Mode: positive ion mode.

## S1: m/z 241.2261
84.0805 9 C5H10N+
88.0752 100 C4H10NO+
100.0752 6 C5H10NO+
102.0907 45 C5H12NO+
126.1270 8 C8H16N+
153.0902 10
156.1373 29 C9H18NO+ (C5H11N lost)
170.1530 65 C10H20NO+ (C4H9N lost)
172.1561 10
173.1639 11 C9H21N2O+ (C5H8 lost)
177.0536 7
177.0900 7
224.1269 7
241.2253 33 C14H29N2O+ precursor
ID: Tentative composition C14H29N2O+. This scan alone may not settle the call. Estimated probability 0.89. It comes off at 2.1 min.

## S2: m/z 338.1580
83.0488 2 C5H7O+
100.1113 1 C6H14N+
111.0434 7 C6H7O2+
124.0749 1 C7H10NO+
138.0547 1 C7H8NO2+
164.1061 11 C10H14NO+
192.1008 11 C11H14NO2+
292.0798 1
302.1025 1
320.0737 1
320.1124 2
320.1483 3
320.1838 1
338.1579 100 C17H24NO6+ precursor
ID: Tentative composition C17H24NO6+. Estimated probability 0.68. It comes off at 2.1 min.

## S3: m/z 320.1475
83.0489 2 C5H7O+
111.0435 5 C6H7O2+
130.0859 1 C6H12NO2+
164.1063 2 C10H14NO+
192.1003 1 C11H14NO2+
230.1531 2 C15H20NO+ (C2H2O4 lost)
256.1319 1 C16H18NO2+ (CH2O2 + H2O lost)
258.1476 1 C16H20NO2+ (CH2O3 lost)
284.1256 1 C17H18NO3+ (2 H2O lost)
285.0954 1
302.1111 2
302.1383 2
302.1712 1
320.1477 100 C17H22NO5+ precursor
ID: Tentative composition C17H22NO5+. Estimated probability 0.63. It comes off at 2.1 min.
Possible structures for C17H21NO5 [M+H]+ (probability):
  C=C1CC(C2CCC3N2C(=O)CCC32CC(C)C(=O)O2)OC1=O: 0.07
  COC1=C(C)C(=O)OC12C(=O)CC1CCCCN3C(=O)CCC132: 0.05
  Microansamycin A, CC1CC(O)C2CCC3CC(=O)C=C4NC(=O)C(C)(C1=O)C43O2: 0.03
  other: 0.85

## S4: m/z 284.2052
89.0591 64 C4H9O2+
133.0849 57 C6H13O3+
151.0955 5 C6H15O4+
177.1109 10
195.1212 4 C8H19O5+ (C4H11NO lost)
239.1473 100 C10H23O6+ (C2H7N lost)
266.1733 3
ID: Tentatively 3,6,9,12,15-Pentaoxaheptadecan-1-ol, CCOCCOCCOCCOCCOCCO (C12H26O6, [M+NH4]+). Likely class: Organooxygen compounds. Estimated probability 0.55. It comes off at 2.2 min.
Possible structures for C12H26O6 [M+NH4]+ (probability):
  3,6,9,12,15-Pentaoxaheptadecan-1-ol, CCOCCOCCOCCOCCOCCO: 0.55
  other: 0.45

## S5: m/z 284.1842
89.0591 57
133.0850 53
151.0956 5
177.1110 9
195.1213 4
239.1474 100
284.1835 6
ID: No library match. Formula: undetermined. Fragments with one fitting formula: 133.0850 C6H13O3+, 89.0591 C4H9O2+. Possible markers: 133.0850 (polyethylene glycol unit), 89.0591 (polyethylene glycol unit). It comes off at 2.2 min.

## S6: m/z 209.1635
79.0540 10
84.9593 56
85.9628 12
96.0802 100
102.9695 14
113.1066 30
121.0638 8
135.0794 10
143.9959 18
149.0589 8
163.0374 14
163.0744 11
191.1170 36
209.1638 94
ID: Composition C12H21N2O+; not identified further. Another ion of the same compound would help confirm this. It comes off at 2.2 min.

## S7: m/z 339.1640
114.0903 6 C6H12NO+
137.0703 3 C7H9N2O+
153.0647 5 C7H9N2O2+
209.0542 8 C9H9N2O4+
226.0807 52 C9H12N3O4+
249.1698 4 C13H21N4O+ (C2H2O4 lost)
250.1535 3 C13H20N3O2+ (C2H3NO3 lost)
267.1798 11 C13H23N4O2+ (C2O3 lost)
277.1640 12 C14H21N4O2+ (CH2O3 lost)
293.1587 3 C14H21N4O3+ (CH2O2 lost)
295.1747 3 C14H23N4O3+ (CO2 lost)
321.1049 9
321.1479 9
339.1622 100 C15H23N4O5+ precursor
ID: Tentative composition C15H23N4O5+. This scan alone may not settle the call. Estimated probability 0.80. It comes off at 2.3 min.

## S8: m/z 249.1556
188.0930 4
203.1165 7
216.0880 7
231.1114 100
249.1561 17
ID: Composition C12H22N2NaO2+; not identified further. Another ion of the same compound would help confirm this. Much of the strong signal is not assigned to this ion. It comes off at 2.3 min.

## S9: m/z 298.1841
87.0435 17 C4H7O2+
89.0591 39 C4H9O2+
103.0383 61 C4H7O3+
103.0748 5 C5H11O2+
121.0850 24 C5H13O3+
131.0693 21 C6H11O3+
133.0850 44 C6H13O3+
147.0640 13 C6H11O4+
151.0954 5 C6H15O4+
207.1214 53 C9H19O5+ (C3H9NO2 lost)
235.1163 30 C10H19O6+ (C2H9NO lost)
253.1265 100 C10H21O7+ (C2H7N lost)
280.1172 6
281.1580 5 C12H25O7+ (NH3 lost)
ID: Ion C12H28NO7+, likely [M+NH4]+ of C12H24O7; structure open. Estimated probability 0.79. It comes off at 2.3 min.
Possible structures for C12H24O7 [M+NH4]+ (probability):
  CCOC(=O)COCCOCCOCCOCCO: 0.26
  other: 0.74

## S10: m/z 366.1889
93.0693 1 C7H9+
95.0487 2 C6H7O+
97.0642 1 C6H9O+
107.0486 1 C7H7O+
109.0641 1 C7H9O+
121.0640 1 C8H9O+
124.0749 16 C7H10NO+
137.0588 2 C8H9O2+
147.0797 2 C10H11O+
155.0693 13 C8H11O3+
207.1004 1 C12H15O3+
330.1696 1
348.1796 6
366.1892 100 C19H28NO6+ precursor
ID: Tentative composition C19H28NO6+. Estimated probability 0.65. It comes off at 2.3 min.

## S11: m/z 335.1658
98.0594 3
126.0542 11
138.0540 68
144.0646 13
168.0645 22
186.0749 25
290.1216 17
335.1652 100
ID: Composition C13H28NaO8+; not identified further. Another ion of the same compound would help confirm this. It comes off at 2.4 min.

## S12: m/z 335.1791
96.0435 3
98.0594 3
126.0541 17 C6H8NO2+
138.0540 100 C7H8NO2+
144.0647 19 C6H10NO3+
168.0644 33 C8H10NO3+
186.0749 31 C8H12NO4+
290.1218 26 C12H20NO7+ (C2H7N lost)
317.1108 3
ID: Tentative composition C14H27N2O7+. Likely class: Organooxygen compounds. Estimated probability 0.77. It comes off at 2.4 min.

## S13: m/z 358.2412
89.0592 86 C4H9O2+
101.0591 43 C5H9O2+
107.0697 10 C4H11O3+
133.0851 62 C6H13O3+
141.0535 10 C7H9O3+
145.0848 26 C7H13O3+
151.0955 20 C6H15O4+
163.0954 12 C7H15O4+
177.1112 6 C8H17O4+
195.1217 33 C8H19O5+
207.1212 9
313.1837 100 C13H29O8+ (C2H7N lost)
323.1116 6
340.1007 7
ID: Ion C15H36NO8+, likely [M+NH4]+ of C15H32O8; structure open. Estimated probability 0.83. It comes off at 2.4 min.

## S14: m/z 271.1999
79.0540 4 C6H7+
81.0695 47 C6H9+
99.0798 27 C6H11O+
109.0641 43 C7H9O+
114.0906 21 C6H12NO+
130.0854 10 C6H12NO2+
131.1170 21 C6H15N2O+
141.0901 100 C8H13O2+
143.1170 4
154.0856 8 C8H12NO2+
226.1056 5
271.2000 33 C14H27N2O3+ precursor
ID: Ion C14H27N2O3+, likely [M+H]+ of C14H26N2O3; structure open. Estimated probability 0.87. It comes off at 2.4 min.

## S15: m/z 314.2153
87.0436 100 C4H7O2+
89.0591 13 C4H9O2+
100.0754 4
101.0594 4
109.0644 4
131.0695 21 C6H11O3+
151.0962 5 C6H15O4+
152.0557 12
163.0959 4 C7H15O4+
219.1214 46 C10H19O5+ (C3H13NO2 lost)
237.1319 25 C10H21O6+ (C3H11NO lost)
273.0415 5
278.1008 4
296.1128 7
ID: Tentative composition C13H32NO7+. This spectrum alone may not be enough to confirm it. Estimated probability 0.67. It comes off at 2.5 min.
Possible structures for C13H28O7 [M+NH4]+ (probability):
  hexaethylene glycol monomethyl ether, COCCOCCOCCOCCOCCOCCO: 0.21
  OCCCOCCOCCOCCOCCOCCO: 0.04
  other: 0.75

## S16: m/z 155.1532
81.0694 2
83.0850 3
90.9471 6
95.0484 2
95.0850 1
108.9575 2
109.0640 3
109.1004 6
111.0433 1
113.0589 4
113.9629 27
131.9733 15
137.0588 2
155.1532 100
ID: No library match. Formula: undetermined. Fragments with one fitting formula: 109.1004 C8H13+, 83.0850 C6H11+, 81.0694 C6H9+. It comes off at 2.5 min.

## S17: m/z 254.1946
87.0435 7 C4H7O2+
89.0592 27 C4H9O2+
103.0747 46 C5H11O2+
133.0852 18 C6H13O3+
147.1005 11
151.0954 13 C6H15O4+
180.1367 6
194.0794 6
208.0952 10
209.1372 100 C9H21O5+ (C2H7N lost)
236.0899 15
236.1256 12
236.1628 12
254.1944 8 C11H28NO5+ precursor
ID: Ion C11H28NO5+, likely [M+NH4]+ of C11H24O5; structure open. Estimated probability 0.84. It comes off at 2.5 min.

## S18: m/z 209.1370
84.9593 12
89.0592 60 C4H9O2+
102.9697 3
103.0747 100 C5H11O2+
133.0851 21 C6H13O3+ (C3H8O2 lost)
135.0800 4
143.9957 4
147.1005 6 C7H15O3+ (C2H6O2 lost)
163.0744 4
167.0806 3
209.1365 9 C9H21O5+ precursor
ID: [M+H]+ of C9H20O5, probably COCCOCCOCCOCCO. Likely class: Organooxygen compounds. Estimated probability 0.81. It comes off at 2.6 min.
Possible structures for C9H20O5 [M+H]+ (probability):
  COCCOCCOCCOCCO: 0.81
  other: 0.19

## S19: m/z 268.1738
87.0435 6 C4H7O2+
100.1118 5
106.9974 5 C2H3O5+
117.0538 100 C5H9O3+
123.1035 11
136.0615 7
163.0954 11 C7H15O4+
191.0898 9 C8H15O5+ (C3H11NO lost)
223.1163 91 C9H19O6+ (C2H7N lost)
227.1741 6
250.0699 5
250.1058 10
250.1787 41
250.2149 8
ID: Ion C11H26NO6+, likely [M+NH4]+ of C11H22O6; structure open. This scan alone may not settle the call. Estimated probability 0.73. It comes off at 2.6 min.

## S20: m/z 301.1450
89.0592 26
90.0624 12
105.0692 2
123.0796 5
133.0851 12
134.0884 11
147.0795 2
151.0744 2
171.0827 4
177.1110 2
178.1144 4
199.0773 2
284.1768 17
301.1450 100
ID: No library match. Formula: undetermined. Fragments with one fitting formula: 151.0744 C9H11O2+, 133.0851 C6H13O3+, 123.0796 C8H11O+, 105.0692 C8H9+, 89.0592 C4H9O2+. Possible markers: 133.0851 (polyethylene glycol unit), 89.0592 (polyethylene glycol unit). It comes off at 2.7 min.

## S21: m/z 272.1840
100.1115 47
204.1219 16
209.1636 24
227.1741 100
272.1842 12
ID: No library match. Formula: undetermined. Mass differences fit C5H8 to 204.1219. Fragments with one fitting formula: 100.1115 C6H14N+. It comes off at 2.7 min.

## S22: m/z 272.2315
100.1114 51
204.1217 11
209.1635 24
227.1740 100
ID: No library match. Candidate ion formulas, none certain: C14H30N3O2+, score 0.82. If right, neutral C14H29N3O2, [M+H]+. Under C14H30N3O2+: peaks explained: 227.1740 C12H23N2O2+, 209.1635 C12H21N2O+, 100.1114 C6H14N+. Mass differences fit C2H7N to 227.1740. It comes off at 2.7 min.

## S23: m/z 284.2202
89.0592 22
90.0625 11
98.0957 1 C6H12N+
133.0850 8
134.0884 8
170.0915 1
178.1141 2
220.0954 1
239.1472 1
248.1626 2
266.1021 3
266.1494 2
266.2094 4 C16H28NO2+ (H2O lost)
284.2200 100 C16H30NO3+ precursor
ID: Tentative composition C16H30NO3+. This spectrum alone may not be enough to confirm it. Estimated probability 0.76. It comes off at 2.7 min.

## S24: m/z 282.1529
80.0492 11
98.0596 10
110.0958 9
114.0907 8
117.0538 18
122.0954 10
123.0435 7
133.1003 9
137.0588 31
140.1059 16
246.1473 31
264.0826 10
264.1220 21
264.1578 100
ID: Tentative composition C11H24NO7+. This spectrum alone may not be enough to confirm it. It comes off at 2.7 min.

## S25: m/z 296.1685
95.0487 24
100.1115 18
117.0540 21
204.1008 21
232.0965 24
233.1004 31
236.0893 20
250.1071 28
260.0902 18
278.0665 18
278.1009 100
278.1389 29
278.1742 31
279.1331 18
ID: Composition C12H26NO7+; not identified further. This scan alone may not settle the call. It comes off at 2.7 min.

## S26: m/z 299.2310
101.0591 7 C5H9O2+
112.0748 7 C6H10NO+
114.0906 34 C6H12NO+
131.1171 4
154.1216 68 C9H16NO+
171.1480 30 C9H19N2O+
172.1323 3
213.1584 16 C11H21N2O2+ (C5H10O lost)
231.1689 100 C11H23N2O3+ (C5H8 lost)
299.2310 79 C16H31N2O3+ precursor
ID: Ion C16H31N2O3+, likely [M+H]+ of C16H30N2O3; structure open. Estimated probability 0.73. It comes off at 2.8 min.

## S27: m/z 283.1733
81.0695 11 C6H9+
85.0643 14 C5H9O+
89.0592 100 C4H9O2+
107.0697 3
109.0641 14 C7H9O+
127.0745 35 C7H11O2+
133.0850 47 C6H13O3+
150.0906 4
177.1111 11 C8H17O4+
265.0706 3
283.1704 20 C12H27O7+ precursor
ID: [M+H]+ of C12H26O7, probably Hexaethylene glycol, OCCOCCOCCOCCOCCOCCO. Likely class: Organooxygen compounds. Estimated probability 0.80. It comes off at 2.8 min.
Possible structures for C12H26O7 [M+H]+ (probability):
  Hexaethylene glycol, OCCOCCOCCOCCOCCOCCO: 0.80
  other: 0.20

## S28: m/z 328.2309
89.0592 86 C4H9O2+
100.1114 42
133.0850 63 C6H13O3+
177.1111 24 C8H17O4+
180.0870 18
181.0907 8
182.0923 6
203.1050 6
209.1634 23
227.1741 45
283.1734 100 C12H27O7+ (C2H7N lost)
296.2312 40
310.0924 6
310.1283 6
ID: Tentative composition C14H34NO7+. Likely class: Organooxygen compounds. Estimated probability 0.78. It comes off at 2.8 min.

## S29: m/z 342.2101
87.0436 31 C4H7O2+
89.0592 54 C4H9O2+
103.0383 79 C4H7O3+
131.0695 27 C6H11O3+
133.0851 32 C6H13O3+
147.0643 11 C6H11O4+
163.0958 11 C7H15O4+
175.0954 18 C8H15O4+
177.1111 23 C8H17O4+
191.0905 14
269.1580 19 C11H25O7+ (C3H7NO lost)
297.1526 100 C12H25O8+ (C2H7N lost)
324.1033 15
342.2086 29 C14H32NO8+ precursor
ID: Tentatively CCOC(=O)COCCOCCOCCOCCOCCO or a related isomer (C14H28O8, [M+NH4]+). Estimated probability 0.51. It comes off at 2.8 min.
Possible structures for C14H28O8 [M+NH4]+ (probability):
  CCOC(=O)COCCOCCOCCOCCOCCO: 0.42
  other: 0.58

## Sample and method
Source given for the study: environmental samples
MS platform: Q Exactive
This injection: setting: BEAST 2018 mesocosm experiment; extract: PPL solid-phase extraction; bloom: 3; material: seawater dissolved organic matter
Data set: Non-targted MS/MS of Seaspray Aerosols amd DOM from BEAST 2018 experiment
